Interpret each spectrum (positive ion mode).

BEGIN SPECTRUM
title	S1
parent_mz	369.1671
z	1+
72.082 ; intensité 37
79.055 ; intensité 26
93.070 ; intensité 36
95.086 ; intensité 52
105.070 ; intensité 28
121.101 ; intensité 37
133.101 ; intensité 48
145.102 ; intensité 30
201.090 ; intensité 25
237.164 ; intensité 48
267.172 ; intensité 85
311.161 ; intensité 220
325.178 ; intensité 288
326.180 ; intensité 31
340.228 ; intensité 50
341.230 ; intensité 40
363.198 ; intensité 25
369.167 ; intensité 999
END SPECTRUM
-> Small ions: 105.070 C8H9+, 95.086 C7H11+, 93.070 C7H9+, 79.055 C6H7+. RT 5.0 min.

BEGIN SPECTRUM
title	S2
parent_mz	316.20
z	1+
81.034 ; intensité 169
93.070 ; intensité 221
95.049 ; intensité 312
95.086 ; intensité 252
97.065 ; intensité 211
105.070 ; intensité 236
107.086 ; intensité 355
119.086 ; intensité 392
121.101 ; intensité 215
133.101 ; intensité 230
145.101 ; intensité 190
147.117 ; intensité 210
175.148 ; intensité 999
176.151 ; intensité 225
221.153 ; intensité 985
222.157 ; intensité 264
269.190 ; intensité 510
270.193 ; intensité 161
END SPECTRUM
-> Tentative composition C20H27O3+. What was isolated is the M+1 isotope of that ion. Estimated probability 0.56. RT 5.0 min.

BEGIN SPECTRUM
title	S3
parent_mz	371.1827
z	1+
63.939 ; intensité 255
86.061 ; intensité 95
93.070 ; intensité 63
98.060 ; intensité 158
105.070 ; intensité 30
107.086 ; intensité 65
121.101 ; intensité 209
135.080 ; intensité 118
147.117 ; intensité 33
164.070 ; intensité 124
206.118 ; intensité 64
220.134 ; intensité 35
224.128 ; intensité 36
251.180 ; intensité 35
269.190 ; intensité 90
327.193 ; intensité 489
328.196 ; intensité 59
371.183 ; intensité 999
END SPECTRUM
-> Small ions: 135.080 C9H11O+, 107.086 C8H11+, 105.070 C8H9+, 98.060 C5H8NO+, 93.070 C7H9+, 86.061 C4H8NO+. RT 4.9 min.

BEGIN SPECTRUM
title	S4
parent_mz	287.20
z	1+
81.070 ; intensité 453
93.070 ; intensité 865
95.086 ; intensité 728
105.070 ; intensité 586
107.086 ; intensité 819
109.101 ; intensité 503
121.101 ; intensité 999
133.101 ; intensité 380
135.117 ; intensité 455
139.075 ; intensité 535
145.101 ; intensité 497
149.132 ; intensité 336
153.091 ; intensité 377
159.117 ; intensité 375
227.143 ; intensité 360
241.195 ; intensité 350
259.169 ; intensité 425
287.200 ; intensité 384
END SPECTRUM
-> Small ions: 149.132 C11H17+, 109.101 C8H13+, 107.086 C8H11+, 105.070 C8H9+, 95.086 C7H11+, 93.070 C7H9+, 81.070 C6H9+. RT 4.9 min.

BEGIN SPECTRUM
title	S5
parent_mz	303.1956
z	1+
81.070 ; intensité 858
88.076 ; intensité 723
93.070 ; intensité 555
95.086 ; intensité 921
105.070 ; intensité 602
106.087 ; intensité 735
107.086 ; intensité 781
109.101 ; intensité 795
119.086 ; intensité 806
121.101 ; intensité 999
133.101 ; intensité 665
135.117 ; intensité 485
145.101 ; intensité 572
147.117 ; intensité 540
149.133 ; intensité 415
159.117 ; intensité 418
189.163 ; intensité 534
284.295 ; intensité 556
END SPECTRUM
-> Small ions: 149.133 C11H17+, 119.086 C9H11+, 109.101 C8H13+, 107.086 C8H11+, 105.070 C8H9+, 95.086 C7H11+, 93.070 C7H9+, 88.076 C4H10NO+, 81.070 C6H9+. RT 5.1 min.

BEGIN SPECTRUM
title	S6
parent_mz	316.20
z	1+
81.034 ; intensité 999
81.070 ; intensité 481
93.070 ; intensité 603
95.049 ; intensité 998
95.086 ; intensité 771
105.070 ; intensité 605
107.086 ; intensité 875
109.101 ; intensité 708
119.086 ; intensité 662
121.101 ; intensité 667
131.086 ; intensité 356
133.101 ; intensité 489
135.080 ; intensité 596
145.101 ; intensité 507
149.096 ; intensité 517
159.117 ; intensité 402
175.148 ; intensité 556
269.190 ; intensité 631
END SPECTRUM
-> Tentative composition C20H27O3+. What was isolated is the M+1 isotope of that ion. Estimated probability 0.61. RT 4.9 min.

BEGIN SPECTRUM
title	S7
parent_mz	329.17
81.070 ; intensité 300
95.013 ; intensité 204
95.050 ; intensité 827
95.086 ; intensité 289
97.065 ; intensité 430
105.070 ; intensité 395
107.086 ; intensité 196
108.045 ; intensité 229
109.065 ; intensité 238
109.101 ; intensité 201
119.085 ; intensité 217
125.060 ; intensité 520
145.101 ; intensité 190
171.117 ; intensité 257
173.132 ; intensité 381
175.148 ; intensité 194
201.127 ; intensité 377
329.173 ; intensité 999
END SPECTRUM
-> Small ions: 173.132 C13H17+, 171.117 C13H15+, 125.060 C7H9O2+, 119.085 C9H11+, 109.101 C8H13+, 109.065 C7H9O+, 108.045 C6H6NO+, 107.086 C8H11+, 105.070 C8H9+, 97.065 C6H9O+, 95.086 C7H11+, 95.050 C6H7O+, 95.013 C5H3O2+, 81.070 C6H9+. RT 5.0 min.

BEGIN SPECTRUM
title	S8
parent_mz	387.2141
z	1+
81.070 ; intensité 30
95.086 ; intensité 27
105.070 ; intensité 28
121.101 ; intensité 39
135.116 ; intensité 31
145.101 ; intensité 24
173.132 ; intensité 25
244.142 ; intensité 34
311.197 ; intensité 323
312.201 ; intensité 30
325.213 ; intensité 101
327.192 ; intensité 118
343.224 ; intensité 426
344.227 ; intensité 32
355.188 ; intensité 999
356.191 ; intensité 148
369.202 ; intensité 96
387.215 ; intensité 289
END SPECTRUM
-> Unknown. RT 5.0 min.

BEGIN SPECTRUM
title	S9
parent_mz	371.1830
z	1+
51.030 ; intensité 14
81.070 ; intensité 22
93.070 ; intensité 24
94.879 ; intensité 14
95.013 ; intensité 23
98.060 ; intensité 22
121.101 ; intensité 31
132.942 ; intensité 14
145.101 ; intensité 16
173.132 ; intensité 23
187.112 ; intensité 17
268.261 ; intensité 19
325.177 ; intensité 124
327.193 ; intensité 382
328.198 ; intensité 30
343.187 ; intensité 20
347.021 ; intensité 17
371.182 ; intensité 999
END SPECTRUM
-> Small ions: 98.060 C5H8NO+, 95.013 C5H3O2+, 93.070 C7H9+, 81.070 C6H9+. RT 4.9 min.

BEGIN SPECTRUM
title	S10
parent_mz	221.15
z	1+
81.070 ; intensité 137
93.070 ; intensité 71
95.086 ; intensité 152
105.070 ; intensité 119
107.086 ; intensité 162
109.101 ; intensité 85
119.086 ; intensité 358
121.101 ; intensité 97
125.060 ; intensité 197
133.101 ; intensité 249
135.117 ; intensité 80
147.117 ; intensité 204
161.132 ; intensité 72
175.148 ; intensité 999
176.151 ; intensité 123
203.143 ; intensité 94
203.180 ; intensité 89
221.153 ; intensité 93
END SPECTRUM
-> Small ions: 109.101 C8H13+, 95.086 C7H11+, 81.070 C6H9+. RT 5.0 min.

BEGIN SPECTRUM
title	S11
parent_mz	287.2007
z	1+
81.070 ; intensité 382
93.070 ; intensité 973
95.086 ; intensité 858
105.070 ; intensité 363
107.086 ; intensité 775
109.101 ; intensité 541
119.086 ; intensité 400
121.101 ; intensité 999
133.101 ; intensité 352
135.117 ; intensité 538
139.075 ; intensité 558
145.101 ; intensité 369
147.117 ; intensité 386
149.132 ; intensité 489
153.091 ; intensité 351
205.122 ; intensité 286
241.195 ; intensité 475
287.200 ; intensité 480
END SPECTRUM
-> Small ions: 149.132 C11H17+, 119.086 C9H11+, 109.101 C8H13+, 107.086 C8H11+, 105.070 C8H9+, 95.086 C7H11+, 93.070 C7H9+, 81.070 C6H9+. RT 5.1 min.

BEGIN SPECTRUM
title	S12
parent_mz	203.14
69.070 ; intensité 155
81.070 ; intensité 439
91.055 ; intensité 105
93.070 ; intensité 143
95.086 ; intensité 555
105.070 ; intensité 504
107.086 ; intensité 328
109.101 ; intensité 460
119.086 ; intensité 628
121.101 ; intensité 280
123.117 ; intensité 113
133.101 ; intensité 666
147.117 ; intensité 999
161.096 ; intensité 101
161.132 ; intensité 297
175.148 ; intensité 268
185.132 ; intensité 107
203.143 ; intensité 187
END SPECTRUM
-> Small ions: 161.132 C12H17+, 123.117 C9H15+, 109.101 C8H13+, 107.086 C8H11+, 95.086 C7H11+, 93.070 C7H9+, 81.070 C6H9+, 69.070 C5H9+. RT 5.1 min.

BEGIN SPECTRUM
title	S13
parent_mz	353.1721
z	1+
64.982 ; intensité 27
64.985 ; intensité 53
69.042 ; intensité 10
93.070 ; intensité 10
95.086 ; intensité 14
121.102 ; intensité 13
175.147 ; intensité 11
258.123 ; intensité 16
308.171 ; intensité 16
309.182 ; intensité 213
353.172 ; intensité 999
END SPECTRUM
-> Small ions: 95.086 C7H11+. RT 4.9 min.

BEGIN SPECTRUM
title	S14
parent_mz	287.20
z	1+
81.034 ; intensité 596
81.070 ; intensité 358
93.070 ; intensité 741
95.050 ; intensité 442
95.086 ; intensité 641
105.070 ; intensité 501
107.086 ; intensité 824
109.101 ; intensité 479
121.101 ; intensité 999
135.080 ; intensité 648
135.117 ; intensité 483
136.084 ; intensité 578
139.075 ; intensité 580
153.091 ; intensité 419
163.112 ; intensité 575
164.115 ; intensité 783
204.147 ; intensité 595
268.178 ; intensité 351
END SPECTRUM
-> Small ions: 163.112 C11H15O+, 135.080 C9H11O+, 109.101 C8H13+, 107.086 C8H11+, 105.070 C8H9+, 95.086 C7H11+, 95.050 C6H7O+, 93.070 C7H9+, 81.070 C6H9+, 81.034 C5H5O+. RT 4.8 min.

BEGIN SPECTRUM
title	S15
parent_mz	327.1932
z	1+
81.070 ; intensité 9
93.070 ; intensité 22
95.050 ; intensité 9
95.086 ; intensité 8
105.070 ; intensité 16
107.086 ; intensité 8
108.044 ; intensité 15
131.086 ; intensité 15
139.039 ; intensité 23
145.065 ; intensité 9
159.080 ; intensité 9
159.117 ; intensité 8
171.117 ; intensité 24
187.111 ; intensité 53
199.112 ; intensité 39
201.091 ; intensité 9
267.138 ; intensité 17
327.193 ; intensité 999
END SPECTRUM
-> Small ions: 171.117 C13H15+, 139.039 C7H7O3+, 108.044 C6H6NO+, 107.086 C8H11+, 105.070 C8H9+, 95.086 C7H11+, 95.050 C6H7O+, 93.070 C7H9+, 81.070 C6H9+. RT 5.0 min.

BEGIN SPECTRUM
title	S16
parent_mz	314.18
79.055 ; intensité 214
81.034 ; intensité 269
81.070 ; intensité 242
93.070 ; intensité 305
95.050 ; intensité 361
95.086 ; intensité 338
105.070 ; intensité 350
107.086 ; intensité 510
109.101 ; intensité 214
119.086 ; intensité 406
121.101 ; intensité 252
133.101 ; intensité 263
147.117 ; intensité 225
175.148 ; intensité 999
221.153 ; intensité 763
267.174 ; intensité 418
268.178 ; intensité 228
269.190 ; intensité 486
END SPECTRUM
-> Small ions: 119.086 C9H11+, 109.101 C8H13+, 107.086 C8H11+, 105.070 C8H9+, 95.086 C7H11+, 95.050 C6H7O+, 93.070 C7H9+, 81.070 C6H9+, 81.034 C5H5O+, 79.055 C6H7+. RT 5.0 min.

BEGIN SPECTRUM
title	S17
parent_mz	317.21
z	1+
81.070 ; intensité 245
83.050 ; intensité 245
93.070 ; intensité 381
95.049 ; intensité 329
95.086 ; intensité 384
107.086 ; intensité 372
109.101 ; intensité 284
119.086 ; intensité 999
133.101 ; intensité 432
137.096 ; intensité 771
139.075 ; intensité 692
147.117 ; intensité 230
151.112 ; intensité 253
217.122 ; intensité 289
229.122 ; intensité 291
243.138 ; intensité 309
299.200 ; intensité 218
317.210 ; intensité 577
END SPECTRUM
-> Small ions: 151.112 C10H15O+, 137.096 C9H13O+, 119.086 C9H11+, 109.101 C8H13+, 107.086 C8H11+, 95.086 C7H11+, 95.049 C6H7O+, 93.070 C7H9+, 83.050 C5H7O+, 81.070 C6H9+. RT 4.9 min.

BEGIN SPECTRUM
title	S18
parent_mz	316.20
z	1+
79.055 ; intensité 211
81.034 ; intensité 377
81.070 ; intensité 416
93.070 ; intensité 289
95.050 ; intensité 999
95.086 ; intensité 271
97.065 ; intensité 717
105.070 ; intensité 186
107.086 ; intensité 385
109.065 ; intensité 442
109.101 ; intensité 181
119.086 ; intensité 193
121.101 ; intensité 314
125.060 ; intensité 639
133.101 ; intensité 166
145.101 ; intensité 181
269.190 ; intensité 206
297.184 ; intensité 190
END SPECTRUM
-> Tentative composition C20H27O3+. What was isolated is the M+1 isotope of that ion. Estimated probability 0.74. RT 4.9 min.

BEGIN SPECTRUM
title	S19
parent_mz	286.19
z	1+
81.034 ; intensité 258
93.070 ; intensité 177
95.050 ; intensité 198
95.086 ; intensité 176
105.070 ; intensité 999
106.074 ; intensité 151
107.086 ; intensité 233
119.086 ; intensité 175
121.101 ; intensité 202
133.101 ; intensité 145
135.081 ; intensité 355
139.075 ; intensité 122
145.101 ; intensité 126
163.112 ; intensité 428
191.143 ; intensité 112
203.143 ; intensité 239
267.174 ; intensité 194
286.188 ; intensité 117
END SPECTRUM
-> Small ions: 163.112 C11H15O+, 135.081 C9H11O+, 119.086 C9H11+, 107.086 C8H11+, 105.070 C8H9+, 95.086 C7H11+, 95.050 C6H7O+, 93.070 C7H9+, 81.034 C5H5O+. RT 4.8 min.

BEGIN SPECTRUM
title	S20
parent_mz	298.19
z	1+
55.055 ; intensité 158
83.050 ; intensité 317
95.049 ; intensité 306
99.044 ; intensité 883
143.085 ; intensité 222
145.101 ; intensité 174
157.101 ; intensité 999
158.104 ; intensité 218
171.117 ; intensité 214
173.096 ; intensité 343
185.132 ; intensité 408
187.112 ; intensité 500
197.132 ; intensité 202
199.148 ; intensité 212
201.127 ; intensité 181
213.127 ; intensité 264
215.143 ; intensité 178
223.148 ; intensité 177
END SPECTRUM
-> Small ions: 171.117 C13H15+, 157.101 C12H13+, 143.085 C11H11+, 95.049 C6H7O+, 83.050 C5H7O+. RT 5.0 min.

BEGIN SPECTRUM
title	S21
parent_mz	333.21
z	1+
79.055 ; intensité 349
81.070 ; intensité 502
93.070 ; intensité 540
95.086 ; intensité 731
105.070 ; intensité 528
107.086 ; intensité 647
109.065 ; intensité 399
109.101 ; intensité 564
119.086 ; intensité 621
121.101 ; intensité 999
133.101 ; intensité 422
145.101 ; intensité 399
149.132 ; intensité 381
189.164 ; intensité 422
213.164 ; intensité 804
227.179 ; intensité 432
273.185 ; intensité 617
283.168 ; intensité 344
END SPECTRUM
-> Small ions: 149.132 C11H17+, 119.086 C9H11+, 109.101 C8H13+, 109.065 C7H9O+, 107.086 C8H11+, 105.070 C8H9+, 95.086 C7H11+, 93.070 C7H9+, 81.070 C6H9+, 79.055 C6H7+. RT 4.9 min.

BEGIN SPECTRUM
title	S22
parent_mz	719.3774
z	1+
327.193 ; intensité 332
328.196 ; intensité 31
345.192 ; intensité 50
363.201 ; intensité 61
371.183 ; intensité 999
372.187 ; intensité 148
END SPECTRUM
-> Not annotated. RT 4.8 min.

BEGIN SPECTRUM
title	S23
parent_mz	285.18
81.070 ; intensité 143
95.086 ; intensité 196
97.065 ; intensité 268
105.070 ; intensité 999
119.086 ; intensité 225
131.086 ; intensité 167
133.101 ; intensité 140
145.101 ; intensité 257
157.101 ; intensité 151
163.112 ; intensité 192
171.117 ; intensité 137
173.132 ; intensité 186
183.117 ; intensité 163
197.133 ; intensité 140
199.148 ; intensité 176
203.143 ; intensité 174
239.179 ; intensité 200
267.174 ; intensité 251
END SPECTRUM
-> Small ions: 163.112 C11H15O+, 119.086 C9H11+, 105.070 C8H9+, 97.065 C6H9O+, 95.086 C7H11+, 81.070 C6H9+. RT 5.0 min.

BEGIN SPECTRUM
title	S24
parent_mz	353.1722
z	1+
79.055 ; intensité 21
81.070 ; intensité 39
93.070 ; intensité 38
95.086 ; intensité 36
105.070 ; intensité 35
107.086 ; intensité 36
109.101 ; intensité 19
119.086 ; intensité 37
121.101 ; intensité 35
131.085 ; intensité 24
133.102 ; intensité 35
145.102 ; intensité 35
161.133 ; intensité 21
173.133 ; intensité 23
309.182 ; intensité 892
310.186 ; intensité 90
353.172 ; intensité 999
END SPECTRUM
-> No confident match or formula. RT 5.0 min.

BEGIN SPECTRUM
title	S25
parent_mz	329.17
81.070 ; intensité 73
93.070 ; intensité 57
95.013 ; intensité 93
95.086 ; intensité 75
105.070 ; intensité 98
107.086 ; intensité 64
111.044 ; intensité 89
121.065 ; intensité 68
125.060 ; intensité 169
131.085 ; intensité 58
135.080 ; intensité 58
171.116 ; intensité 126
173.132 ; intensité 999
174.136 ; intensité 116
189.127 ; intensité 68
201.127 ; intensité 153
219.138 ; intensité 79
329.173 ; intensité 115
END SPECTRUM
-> Small ions: 173.132 C13H17+, 171.116 C13H15+, 135.080 C9H11O+, 125.060 C7H9O2+, 121.065 C8H9O+, 111.044 C6H7O2+, 107.086 C8H11+, 105.070 C8H9+, 95.086 C7H11+, 95.013 C5H3O2+, 93.070 C7H9+, 81.070 C6H9+. RT 4.9 min.

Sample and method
Source: Euphorbiaceae
Acquired on: Q-Exactive Plus
Study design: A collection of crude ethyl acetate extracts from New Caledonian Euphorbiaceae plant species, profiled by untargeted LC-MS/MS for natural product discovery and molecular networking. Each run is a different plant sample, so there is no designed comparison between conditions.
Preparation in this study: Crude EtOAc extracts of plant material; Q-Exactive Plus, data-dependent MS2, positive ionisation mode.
Method: Q-Exactive Plus, ddMS2, positive mode
Material: plant crude extract
Setting: New Caledonia
Extract: ethyl acetate
Study: New Caledonian Euphorbiaceae part1
Keywords: euphorbiaceae, new-caledonia
